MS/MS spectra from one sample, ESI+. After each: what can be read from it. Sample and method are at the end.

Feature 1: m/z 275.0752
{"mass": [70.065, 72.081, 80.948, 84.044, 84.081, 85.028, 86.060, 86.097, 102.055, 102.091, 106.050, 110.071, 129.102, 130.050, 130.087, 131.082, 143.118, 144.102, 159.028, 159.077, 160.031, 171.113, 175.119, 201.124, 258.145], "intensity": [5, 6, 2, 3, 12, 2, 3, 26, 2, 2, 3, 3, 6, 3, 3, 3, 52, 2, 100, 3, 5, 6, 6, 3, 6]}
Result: Likely Deoxyinosine, O=c1[nH]cnc2c1ncn2C1CC(O)C(CO)O1 (C10H12N4O4, [M+Na]+). Likely class: Purine nucleosides. Retention 0.4 min.
Assigned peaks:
- 159.028: C5H4N4NaO+
- 84.081: C5H10N+
- 72.081: C4H10N+
- 70.065: C4H8N+
Structure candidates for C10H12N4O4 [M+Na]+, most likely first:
- Deoxyinosine, O=c1[nH]cnc2c1ncn2C1CC(O)C(CO)O1, p=74%
- none of these, p=26%

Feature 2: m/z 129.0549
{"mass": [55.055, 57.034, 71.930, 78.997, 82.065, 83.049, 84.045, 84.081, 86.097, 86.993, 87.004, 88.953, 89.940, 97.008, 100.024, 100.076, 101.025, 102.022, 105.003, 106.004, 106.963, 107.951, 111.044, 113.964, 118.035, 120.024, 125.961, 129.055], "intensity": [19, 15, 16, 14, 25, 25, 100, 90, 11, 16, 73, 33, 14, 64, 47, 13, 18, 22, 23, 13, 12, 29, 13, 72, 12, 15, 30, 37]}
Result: Precursor loses H2O to 111.044, CH2O2 to 83.049, C2H2O3 to 55.055. By mass alone: 111.044 C6H7O2+, 84.045 C4H6NO+, 83.049 C5H7O+, 57.034 C3H5O+, 55.055 C4H7+. Formula: undetermined. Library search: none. Retention 0.7 min.

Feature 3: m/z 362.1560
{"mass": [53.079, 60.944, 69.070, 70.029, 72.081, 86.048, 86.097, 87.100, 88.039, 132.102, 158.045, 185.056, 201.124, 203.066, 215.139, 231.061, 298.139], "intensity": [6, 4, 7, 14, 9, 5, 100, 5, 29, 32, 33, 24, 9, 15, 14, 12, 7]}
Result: C14H24N3O8+; most likely C14H23N3O8 as [M+H]+. No structure assigned. Likely class: Polypeptides. Retention 0.7 min.
Assigned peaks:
- 231.061: C8H11N2O6+
- 215.139: C10H19N2O3+
- 203.066: C7H11N2O5+
- 201.124: C9H17N2O3+
- 185.056: C7H9N2O4+
- 158.045: C6H8NO4+
- 132.102: C6H14NO2+
- 88.039: C3H6NO2+
- 86.097: C5H12N+
- 72.081: C4H10N+
- 70.029: C3H4NO+
- 69.070: C5H9+
Structure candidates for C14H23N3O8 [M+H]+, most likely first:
- Asp-Asp-Ile, CCC(C)C(NC(=O)C(CC(=O)O)NC(=O)C(N)CC(=O)O)C(=O)O, p=15%
- Asp-Asp-Leu, CC(C)CC(NC(=O)C(CC(=O)O)NC(=O)C(N)CC(=O)O)C(=O)O, p=14%
- none of these, p=71%

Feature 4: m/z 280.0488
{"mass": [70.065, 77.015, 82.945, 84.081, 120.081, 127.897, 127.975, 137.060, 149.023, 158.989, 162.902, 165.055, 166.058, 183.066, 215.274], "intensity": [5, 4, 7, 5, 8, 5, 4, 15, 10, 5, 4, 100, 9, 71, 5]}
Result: Best ion formula, uncertain: C9H14NO7S+. Some main peaks are unassigned, so the spectrum may be mixed. Retention 0.9 min.

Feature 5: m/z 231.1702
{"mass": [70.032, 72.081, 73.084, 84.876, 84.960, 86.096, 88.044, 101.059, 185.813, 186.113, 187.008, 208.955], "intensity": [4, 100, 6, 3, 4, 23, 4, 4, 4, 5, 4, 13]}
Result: [M+H]+ of C11H22N2O3; a weak lead is ValylIsoleucine, CCC(C)C(NC(=O)C(N)C(C)C)C(=O)O or something close to it. Likely class: Carboxylic acids and derivatives. Retention 1.1 min.
Assigned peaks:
- 186.113: C9H16NO3+
- 101.059: C5H9O2+
- 86.096: C5H12N+
- 72.081: C4H10N+

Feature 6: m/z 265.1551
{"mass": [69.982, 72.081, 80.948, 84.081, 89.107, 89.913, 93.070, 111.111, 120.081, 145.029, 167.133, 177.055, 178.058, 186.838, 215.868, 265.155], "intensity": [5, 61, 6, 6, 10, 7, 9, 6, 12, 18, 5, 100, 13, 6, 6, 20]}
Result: Likely Feruloylputrescine, COc1cc(C=CC(=O)NCCCCN)ccc1O (C14H20N2O3, [M+H]+). Likely class: Cinnamic acids and derivatives. Retention 2.0 min.
Assigned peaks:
- 265.155: C14H21N2O3+ (precursor)
- 177.055: C10H9O3+ feruloyl acylium
- 145.029: C9H5O2+
- 120.081: C8H10N+
- 93.070: C7H9+
- 89.107: C4H13N2+ (*NCCCCN)
- 84.081: C5H10N+
- 72.081: C4H10N+ (*CCCCN)
Structure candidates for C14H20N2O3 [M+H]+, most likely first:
- Feruloylputrescine, COc1cc(C=CC(=O)NCCCCN)ccc1O, p=89%
- none of these, p=11%

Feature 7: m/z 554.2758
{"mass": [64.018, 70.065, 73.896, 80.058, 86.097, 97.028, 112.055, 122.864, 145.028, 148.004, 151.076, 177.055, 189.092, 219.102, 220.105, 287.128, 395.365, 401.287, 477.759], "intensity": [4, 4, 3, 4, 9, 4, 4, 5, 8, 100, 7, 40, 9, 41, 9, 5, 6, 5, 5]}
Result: C26H45NNaO8S+; most likely C26H45NO8S as [M+Na]+. No structure assigned. Likely class: Steroids and steroid derivatives. Retention 2.8 min.
Assigned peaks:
- 219.102: C13H15O3+
- 189.092: C12H13O2+
- 177.055: C10H9O3+
- 151.076: C9H11O2+
- 148.004: C2H7NNaO3S+
- 145.028: C9H5O2+
- 97.028: C5H5O2+
- 86.097: C5H12N+
- 70.065: C4H8N+

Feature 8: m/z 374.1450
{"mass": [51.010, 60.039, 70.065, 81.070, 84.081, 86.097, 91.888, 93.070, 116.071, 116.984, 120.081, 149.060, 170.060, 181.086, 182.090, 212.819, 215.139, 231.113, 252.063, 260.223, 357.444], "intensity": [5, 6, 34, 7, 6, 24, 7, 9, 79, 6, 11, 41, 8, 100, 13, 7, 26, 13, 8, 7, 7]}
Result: By mass alone: 120.081 C8H10N+, 116.071 C5H10NO2+, 93.070 C7H9+, 86.097 C5H12N+, 84.081 C5H10N+, 81.070 C6H9+, 70.065 C4H8N+. Formula: undetermined. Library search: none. Retention 2.9 min.

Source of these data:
Species: Mus musculus
Instrument: Q Exactive
Treatment: mono-colonized with Bifidobacterium longum
Material: feces
Study: Mono-Colonized GF Reporter Mice
